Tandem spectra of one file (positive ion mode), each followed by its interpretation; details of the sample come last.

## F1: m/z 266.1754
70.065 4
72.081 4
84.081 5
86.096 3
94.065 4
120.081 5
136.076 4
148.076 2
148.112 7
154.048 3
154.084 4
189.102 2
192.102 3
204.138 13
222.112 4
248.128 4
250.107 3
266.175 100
Likely formula C15H23NO3 ([M+H]+, ion C15H24NO3+). Elutes at 138 s.
Chance of each structure for C15H23NO3 [M+H]+: oxprenolol, C=CCOc1ccccc1OCC(O)CNC(C)C 28% | C7:0 Dopamine, CCCCCCC(=O)NCCc1ccc(O)c(O)c1 (in silico) 3% | not listed 69%
Fragment ions: 266.175 = C15H24NO3+ precursor | 222.112 = C12H16NO3+ loss of C3H8 | 204.138 = C13H18NO+ loss of C2H6O2 | 192.102 = C11H14NO2+ loss of C4H10O | 148.112 = C10H14N+ | 148.076 = C9H10NO+ | 136.076 = C8H10NO+ | 120.081 = C8H10N+ | 94.065 = C6H8N+ | 86.096 = C5H12N+ | 84.081 = C5H10N+ | 72.081 = C4H10N+ | 70.065 = C4H8N+

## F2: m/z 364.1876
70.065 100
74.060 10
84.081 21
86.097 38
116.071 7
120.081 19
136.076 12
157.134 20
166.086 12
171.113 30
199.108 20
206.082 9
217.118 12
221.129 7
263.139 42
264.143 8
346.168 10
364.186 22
Likely Thr-Pro-Phe, CC(O)C(N)C(=O)N1CCCC1C(=O)NC(Cc1ccccc1)C(=O)O or a close isomer (C18H25N3O5, [M+H]+). Likely class: Polypeptides. Elutes at 138 s.
Chance of each structure for C18H25N3O5 [M+H]+: Thr-Pro-Phe, CC(O)C(N)C(=O)N1CCCC1C(=O)NC(Cc1ccccc1)C(=O)O 71% | not listed 29%
Fragment ions: 364.186 = C18H26N3O5+ precursor | 263.139 = C14H19N2O3+ | 221.129 = C12H17N2O2+ | 217.118 = C9H17N2O4+ | 206.082 = C11H12NO3+ | 199.108 = C9H15N2O3+ | 171.113 = C8H15N2O2+ | 166.086 = C9H12NO2+ | 157.134 = C8H17N2O+ | 136.076 = C8H10NO+ | 120.081 = C8H10N+ | 116.071 = C5H10NO2+ | 86.097 = C5H12N+ | 84.081 = C5H10N+ | 74.060 = C3H8NO+ | 70.065 = C4H8N+

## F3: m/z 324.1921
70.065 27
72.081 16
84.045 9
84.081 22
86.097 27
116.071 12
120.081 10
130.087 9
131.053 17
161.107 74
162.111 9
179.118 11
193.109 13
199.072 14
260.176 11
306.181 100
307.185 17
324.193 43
Likely formula C16H25N3O4 ([M+H]+, ion C16H26N3O4+). This scan alone may not settle the call. Elutes at 139 s.
Fragment ions: 324.193 = C16H26N3O4+ precursor | 306.181 = C16H24N3O3+ loss of H2O | 260.176 = C15H22N3O+ loss of CH2O2 + H2O | 199.072 = C8H11N2O4+ | 179.118 = C10H15N2O+ | 161.107 = C10H13N2+ | 130.087 = C6H12NO2+ | 120.081 = C8H10N+ | 116.071 = C5H10NO2+ | 86.097 = C5H12N+ | 84.081 = C5H10N+ | 84.045 = C4H6NO+ | 72.081 = C4H10N+ | 70.065 = C4H8N+

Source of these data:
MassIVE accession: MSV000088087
